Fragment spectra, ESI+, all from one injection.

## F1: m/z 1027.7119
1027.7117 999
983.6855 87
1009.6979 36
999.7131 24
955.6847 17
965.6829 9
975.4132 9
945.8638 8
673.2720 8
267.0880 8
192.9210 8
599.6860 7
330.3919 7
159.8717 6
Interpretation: Precursor loses H2O to 1009.6979, CO to 999.7131. Formula: undetermined. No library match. Elutes at 5.3 min. Energy setting: 35.

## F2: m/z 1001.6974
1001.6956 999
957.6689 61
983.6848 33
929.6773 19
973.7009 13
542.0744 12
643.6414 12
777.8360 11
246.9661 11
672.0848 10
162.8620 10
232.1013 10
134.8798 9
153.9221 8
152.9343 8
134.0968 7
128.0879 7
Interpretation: Precursor loses H2O to 983.6848, CO to 973.7009. Formula: undetermined. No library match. Elutes at 5.3 min. Energy setting: 35.

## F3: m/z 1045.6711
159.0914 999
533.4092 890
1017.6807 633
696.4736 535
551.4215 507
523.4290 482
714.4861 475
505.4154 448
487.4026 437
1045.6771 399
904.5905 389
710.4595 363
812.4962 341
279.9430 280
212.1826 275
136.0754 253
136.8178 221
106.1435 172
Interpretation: Small ions: 159.0914 C10H11N2+, 136.0754 C8H10NO+. Formula: undetermined. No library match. Elutes at 5.3 min. Energy setting: 35.

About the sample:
Sample origin: Homo sapiens
Acquired on: Obitrap ID-X Tribrid
Sample: material: tibial bone; decomposition stage: Skeletonised; method: reversed-phase C18, positive ESI, lipidomics; time: 219 days post-mortem; clinical group: deceased body donor
Dataset: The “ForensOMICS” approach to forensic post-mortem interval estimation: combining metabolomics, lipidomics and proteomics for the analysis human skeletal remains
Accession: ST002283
